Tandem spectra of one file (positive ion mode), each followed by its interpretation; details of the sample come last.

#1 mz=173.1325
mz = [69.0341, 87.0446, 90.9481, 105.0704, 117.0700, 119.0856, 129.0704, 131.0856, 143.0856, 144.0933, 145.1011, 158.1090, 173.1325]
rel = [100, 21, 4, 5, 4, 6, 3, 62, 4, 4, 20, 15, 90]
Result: Ion formula probably C13H17+. It comes off at 444 s.

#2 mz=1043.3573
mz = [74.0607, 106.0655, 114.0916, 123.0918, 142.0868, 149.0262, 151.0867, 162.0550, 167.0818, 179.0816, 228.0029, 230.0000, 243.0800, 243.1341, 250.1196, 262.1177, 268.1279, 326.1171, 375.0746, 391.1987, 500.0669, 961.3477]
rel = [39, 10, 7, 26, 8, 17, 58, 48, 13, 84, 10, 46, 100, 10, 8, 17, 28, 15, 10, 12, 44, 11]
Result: Low-mass fragments fit 167.0818 C8H11N2O2+, 151.0867 C8H11N2O+, 142.0868 C7H12NO2+, 123.0918 C7H11N2+, 114.0916 C6H12NO+, 106.0655 C7H8N+, 74.0607 C3H8NO+. It comes off at 444 s.

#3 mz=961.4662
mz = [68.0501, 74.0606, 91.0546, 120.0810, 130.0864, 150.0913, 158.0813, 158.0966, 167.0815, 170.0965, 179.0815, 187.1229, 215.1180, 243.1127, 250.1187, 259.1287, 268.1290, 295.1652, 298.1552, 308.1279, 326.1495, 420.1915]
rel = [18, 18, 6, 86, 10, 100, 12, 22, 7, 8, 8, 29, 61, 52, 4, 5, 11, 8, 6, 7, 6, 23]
assignment = ["C4H6N+", "C3H8NO+", "C7H7+", "C8H10N+", "C6H12NO2+", "C9H12NO+", "C7H12NO3+", "C11H12N+", "C8H11N2O2+", "C12H12N+", "C9H11N2O2+", "C12H15N2+", "C13H15N2O+", "C14H15N2O2+", "C12H16N3O3+", "C11H19N2O5+", "C12H18N3O4+", "C15H23N2O4+", "C17H20N3O2+", "", "", "C22H24N6O3+•"]
Result: Ion formula probably C48H65N8O13+. (p = 0.50). It comes off at 445 s.

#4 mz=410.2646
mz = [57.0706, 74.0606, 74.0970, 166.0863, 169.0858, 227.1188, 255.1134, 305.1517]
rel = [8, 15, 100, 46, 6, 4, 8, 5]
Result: Low-mass fragments fit 74.0970 C4H12N+, 74.0606 C3H8NO+. Tentative formulas, best first: C21H36N3O5+, score 0.39. It comes off at 446 s.

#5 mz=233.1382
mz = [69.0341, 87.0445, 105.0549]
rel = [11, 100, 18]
assignment = ["C4H5O+", "C4H7O2+", "C4H9O3+"]
Result: Ion C11H21O5+, likely [M+H]+ of C11H20O5; structure open. (p = 0.82). It comes off at 446 s.
Possible structures for C11H20O5 [M+H]+ (probability): CC(O)CC(=O)OC(C)CC(=O)OC(C)C (in silico), p=0.10; something else, p=0.90

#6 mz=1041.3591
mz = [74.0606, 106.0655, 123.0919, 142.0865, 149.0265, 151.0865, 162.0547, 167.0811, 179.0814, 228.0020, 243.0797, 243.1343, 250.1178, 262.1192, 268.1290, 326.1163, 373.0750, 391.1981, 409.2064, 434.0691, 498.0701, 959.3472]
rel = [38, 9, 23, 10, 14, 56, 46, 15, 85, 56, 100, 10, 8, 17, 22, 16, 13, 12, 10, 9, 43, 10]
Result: Low-mass fragments fit 151.0865 C8H11N2O+, 142.0865 C7H12NO2+, 123.0919 C7H11N2+, 106.0655 C7H8N+, 74.0606 C3H8NO+. It comes off at 447 s.

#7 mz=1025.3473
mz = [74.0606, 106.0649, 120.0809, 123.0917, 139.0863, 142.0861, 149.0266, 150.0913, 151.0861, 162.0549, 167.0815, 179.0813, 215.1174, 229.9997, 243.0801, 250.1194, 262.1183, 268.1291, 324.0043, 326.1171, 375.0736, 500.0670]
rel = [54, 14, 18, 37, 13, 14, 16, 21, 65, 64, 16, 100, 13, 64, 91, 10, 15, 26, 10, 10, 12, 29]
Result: Low-mass fragments fit 167.0815 C8H11N2O2+, 150.0913 C9H12NO+, 123.0917 C7H11N2+, 120.0809 C8H10N+, 106.0649 C7H8N+, 74.0606 C3H8NO+. Commonly read as 120.0809 (phenylalanine immonium), though other structures fit. It comes off at 447 s.

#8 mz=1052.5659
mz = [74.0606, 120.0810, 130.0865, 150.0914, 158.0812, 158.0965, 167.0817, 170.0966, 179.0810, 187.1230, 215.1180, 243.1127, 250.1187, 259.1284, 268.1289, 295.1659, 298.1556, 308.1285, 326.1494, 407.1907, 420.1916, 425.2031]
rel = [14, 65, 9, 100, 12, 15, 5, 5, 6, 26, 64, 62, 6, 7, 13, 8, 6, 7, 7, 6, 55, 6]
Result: Low-mass fragments fit 170.0966 C12H12N+, 167.0817 C8H11N2O2+, 158.0965 C11H12N+, 158.0812 C7H12NO3+, 150.0914 C9H12NO+, 130.0865 C6H12NO2+, 120.0810 C8H10N+, 74.0606 C3H8NO+. Commonly read as 120.0810 (phenylalanine immonium), though other structures fit. It comes off at 447 s.

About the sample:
Organism: Rivularia sp.
Instrument: Q Exactive HF
Preparation in this study: Methanol extract or standards injected on Kinetex C18 micro-flow column (150x1 mm) with water/acetonitrile 0.1% formic acid gradient; post-column ammonium acetate make-up and chymotrypsin infusion; Q Exactive HF, positive mode.
Study design: Method validation of native metabolomics, where chymotrypsin is infused post-column to detect protein-small molecule binding. Runs include a cyanobacterial crude extract, blanks, QC and standards or purified compounds tested for binding.
Sample: material: cyanobacterial biofilm crude extract
Study: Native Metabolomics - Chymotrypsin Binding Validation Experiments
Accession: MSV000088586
